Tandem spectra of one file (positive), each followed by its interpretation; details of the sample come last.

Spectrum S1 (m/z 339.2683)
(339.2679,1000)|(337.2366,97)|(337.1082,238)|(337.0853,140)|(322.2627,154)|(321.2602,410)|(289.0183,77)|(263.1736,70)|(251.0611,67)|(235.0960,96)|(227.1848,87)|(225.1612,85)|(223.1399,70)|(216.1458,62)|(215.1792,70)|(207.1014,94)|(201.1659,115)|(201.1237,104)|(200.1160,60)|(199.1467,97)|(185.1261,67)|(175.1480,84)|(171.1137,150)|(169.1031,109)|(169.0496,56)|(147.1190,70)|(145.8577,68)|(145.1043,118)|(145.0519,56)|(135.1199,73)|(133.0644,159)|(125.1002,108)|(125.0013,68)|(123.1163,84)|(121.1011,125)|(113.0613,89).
Best ion formula, uncertain: C24H35O+. Another ion of the same compound would help confirm this. Retention time: 428 s.

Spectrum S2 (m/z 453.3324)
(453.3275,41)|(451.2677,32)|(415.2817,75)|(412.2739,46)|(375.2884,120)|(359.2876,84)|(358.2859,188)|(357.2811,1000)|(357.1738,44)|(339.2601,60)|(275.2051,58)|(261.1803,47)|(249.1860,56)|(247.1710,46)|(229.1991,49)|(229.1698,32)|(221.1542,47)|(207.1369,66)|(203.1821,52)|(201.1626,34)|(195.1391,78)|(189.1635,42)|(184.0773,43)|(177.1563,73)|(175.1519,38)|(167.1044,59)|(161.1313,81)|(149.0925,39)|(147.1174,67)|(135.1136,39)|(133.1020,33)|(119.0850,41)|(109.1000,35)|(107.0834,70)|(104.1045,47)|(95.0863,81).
Small ions: 147.1174 C11H15+, 95.0863 C7H11+. Retention time: 428 s.

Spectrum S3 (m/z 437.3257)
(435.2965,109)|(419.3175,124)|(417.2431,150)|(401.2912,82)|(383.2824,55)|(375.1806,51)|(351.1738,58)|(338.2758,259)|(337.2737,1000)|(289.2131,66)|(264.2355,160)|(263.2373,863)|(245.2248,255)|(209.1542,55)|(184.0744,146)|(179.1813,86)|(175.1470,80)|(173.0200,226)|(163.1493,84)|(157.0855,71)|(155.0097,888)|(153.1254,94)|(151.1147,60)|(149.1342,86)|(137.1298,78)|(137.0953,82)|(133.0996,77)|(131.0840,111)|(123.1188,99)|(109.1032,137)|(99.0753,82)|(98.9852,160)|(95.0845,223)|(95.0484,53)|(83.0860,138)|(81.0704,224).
Best ion formula, uncertain: C26H45O5+. Retention time: 496 s.

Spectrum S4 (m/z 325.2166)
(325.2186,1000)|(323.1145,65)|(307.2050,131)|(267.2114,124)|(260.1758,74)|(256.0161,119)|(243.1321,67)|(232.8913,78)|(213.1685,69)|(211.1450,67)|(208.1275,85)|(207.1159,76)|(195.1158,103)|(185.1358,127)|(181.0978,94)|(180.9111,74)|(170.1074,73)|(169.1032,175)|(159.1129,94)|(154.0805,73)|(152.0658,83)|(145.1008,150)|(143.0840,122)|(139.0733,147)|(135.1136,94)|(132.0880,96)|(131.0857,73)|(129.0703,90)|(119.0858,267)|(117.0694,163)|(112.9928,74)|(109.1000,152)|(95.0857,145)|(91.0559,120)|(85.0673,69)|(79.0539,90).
Small ions: 145.1008 C11H13+, 131.0857 C10H11+, 129.0703 C10H9+, 119.0858 C9H11+, 117.0694 C9H9+, 95.0857 C7H11+, 79.0539 C6H7+. Retention time: 496 s.

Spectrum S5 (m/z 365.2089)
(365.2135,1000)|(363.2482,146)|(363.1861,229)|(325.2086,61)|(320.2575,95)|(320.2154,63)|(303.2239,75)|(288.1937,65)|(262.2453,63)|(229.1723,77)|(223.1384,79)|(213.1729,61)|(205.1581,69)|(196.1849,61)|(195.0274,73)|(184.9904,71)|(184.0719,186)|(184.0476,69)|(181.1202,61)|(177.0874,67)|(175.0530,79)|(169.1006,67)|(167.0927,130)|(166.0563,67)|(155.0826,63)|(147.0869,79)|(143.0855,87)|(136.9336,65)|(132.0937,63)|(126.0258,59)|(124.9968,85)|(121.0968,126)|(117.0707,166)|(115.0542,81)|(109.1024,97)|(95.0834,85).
Small ions: 167.0927 C7H11N4O+, 143.0855 C11H11+, 121.0968 C4H13N2O2+, 117.0707 C9H9+, 115.0542 C9H7+. Retention time: 497 s.

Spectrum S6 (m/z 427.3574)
(427.3593,790) = C29H47O2+ (precursor)|(390.2328,54)|(383.2199,66)|(303.2362,57)|(301.2140,59)|(277.1501,70)|(255.2413,70)|(209.0000,63)|(205.1930,51)|(205.1195,159)|(201.1238,101)|(198.8869,54)|(191.1075,76) = C12H15O2+|(189.1241,53)|(184.0741,229)|(177.0892,66)|(173.0959,89) = C12H13O+|(166.0940,175)|(166.0654,53)|(165.0905,1000) = C10H13O2+|(157.0590,59)|(149.0970,256) = C10H13O+|(143.1687,57)|(137.0972,115) = C9H13O+|(135.0833,71)|(132.0188,65)|(131.0854,51) = C10H11+|(130.0875,66)|(125.1331,84) = C9H17+|(121.1009,104) = C9H13+|(119.0851,98) = C9H11+|(111.1108,71)|(109.1013,115) = C8H13+|(107.0569,65)|(97.1023,82)|(85.0291,117) = C4H5O2+.
C29H47O2+; most likely C29H46O2 as [M+H]+. No structure assigned. (p = 0.82). Retention time: 503 s.
Structure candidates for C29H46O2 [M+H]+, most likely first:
- CC(C)=CCCC(C)=CCCC(C)CCCC1(C)CCc2c(C)c(O)c(C)c(C)c2O1: 0.32
- Cc1c(C)c2c(c(C)c1O)CCC(C)(CCCC(C)CC=CC(C)C=CCC(C)C)O2: 0.14
- C=CC(C(C)CCC=C(C)CCCC(C)C)C1(C)CCc2c(C)c(O)c(C)c(C)c2O1: 0.03
- CC(C)=CCCC(C)CCCC(C)=CCCC1(C)CCc2c(C)c(O)c(C)c(C)c2O1 (in silico): 0.03
- none of these: 0.48

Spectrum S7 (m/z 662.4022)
(662.4034,327) = C33H61NO10P+ (precursor)|(660.4225,108)|(623.2892,43)|(527.5875,34)|(455.3764,58)|(363.2498,34)|(319.2215,43)|(319.1949,38)|(185.0753,106)|(184.0730,1000) = C5H15NO4P+|(183.1170,36)|(155.0101,33)|(124.9993,62) = C2H6O4P+.
Probably PS 27:2, C33H60NO10P, as [M+H]+. (p = 0.81). Retention time: 521 s.

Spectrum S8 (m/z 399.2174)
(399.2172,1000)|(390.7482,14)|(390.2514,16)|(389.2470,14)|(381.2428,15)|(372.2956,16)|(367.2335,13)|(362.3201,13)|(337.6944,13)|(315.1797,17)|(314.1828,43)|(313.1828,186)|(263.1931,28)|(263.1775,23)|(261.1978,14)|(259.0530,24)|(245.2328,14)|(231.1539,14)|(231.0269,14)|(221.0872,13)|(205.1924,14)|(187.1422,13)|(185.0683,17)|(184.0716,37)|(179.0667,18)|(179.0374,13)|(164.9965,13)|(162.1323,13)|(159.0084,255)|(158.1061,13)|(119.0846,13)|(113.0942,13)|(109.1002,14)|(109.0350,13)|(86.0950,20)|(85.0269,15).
Best ion formula, uncertain: C24H31O5+. Retention time: 543 s.

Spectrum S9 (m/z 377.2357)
(377.2383,385) = C19H37O5S+ (precursor)|(360.2471,76)|(345.2198,78)|(343.2733,66)|(317.2439,75)|(292.1989,71)|(283.1701,56)|(270.1929,52)|(261.2532,56)|(241.1924,60)|(231.2169,74)|(216.1436,49)|(209.0495,117)|(205.1568,57)|(191.1842,86)|(191.0378,154) = C7H11O4S+|(187.1484,71) = C14H19+|(183.0693,64) = C6H15O4S+|(177.0213,52) = C6H9O4S+|(171.1113,73)|(169.1962,69) = C12H25+|(169.0892,50)|(159.0121,49) = C6H7O3S+|(148.8701,52)|(129.0683,50)|(123.0133,154)|(121.0136,49) = C3H5O5+|(120.0171,95)|(119.0160,1000) = C4H7O2S+|(118.0853,50)|(116.0693,69)|(105.0007,656) = C3H5O2S+|(93.0699,51) = C7H9+|(91.0204,76) = C3H7OS+|(87.0415,56)|(85.1011,81) = C6H13+.
Best ion formula, uncertain: C19H37O5S+. (p = 0.55). Retention time: 543 s.

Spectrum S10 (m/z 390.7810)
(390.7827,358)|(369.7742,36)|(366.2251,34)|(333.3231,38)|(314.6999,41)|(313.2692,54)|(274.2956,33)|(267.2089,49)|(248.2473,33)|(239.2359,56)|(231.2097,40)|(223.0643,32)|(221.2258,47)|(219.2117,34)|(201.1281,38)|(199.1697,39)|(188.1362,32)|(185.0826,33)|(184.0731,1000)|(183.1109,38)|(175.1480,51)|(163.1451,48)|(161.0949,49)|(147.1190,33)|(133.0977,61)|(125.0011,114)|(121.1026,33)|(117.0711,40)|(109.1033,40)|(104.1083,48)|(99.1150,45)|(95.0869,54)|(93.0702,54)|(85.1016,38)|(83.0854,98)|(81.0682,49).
Small ions: 133.0977 C5H13N2O2+, 93.0702 C7H9+, 83.0854 C6H11+. Retention time: 696 s.

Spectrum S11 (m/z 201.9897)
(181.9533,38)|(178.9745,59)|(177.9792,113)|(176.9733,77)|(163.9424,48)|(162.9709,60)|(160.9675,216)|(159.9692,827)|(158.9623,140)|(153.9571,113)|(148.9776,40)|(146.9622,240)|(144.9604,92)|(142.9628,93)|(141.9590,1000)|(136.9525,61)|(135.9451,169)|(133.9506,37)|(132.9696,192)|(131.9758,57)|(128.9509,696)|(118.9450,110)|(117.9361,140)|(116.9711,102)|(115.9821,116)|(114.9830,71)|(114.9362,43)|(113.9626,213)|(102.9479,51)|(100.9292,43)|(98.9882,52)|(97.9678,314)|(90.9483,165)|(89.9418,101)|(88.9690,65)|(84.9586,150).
Reads as inorganic or metal-containing ion. (p = 0.65). Retention time: 900 s.

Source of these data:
Species: Homo sapiens
Mass spectrometer: maXis 4G
Preparation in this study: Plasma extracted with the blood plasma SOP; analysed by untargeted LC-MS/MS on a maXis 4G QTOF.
Material: blood plasma
Clinical group: healthy
Title: Nobel twin study blood plasma
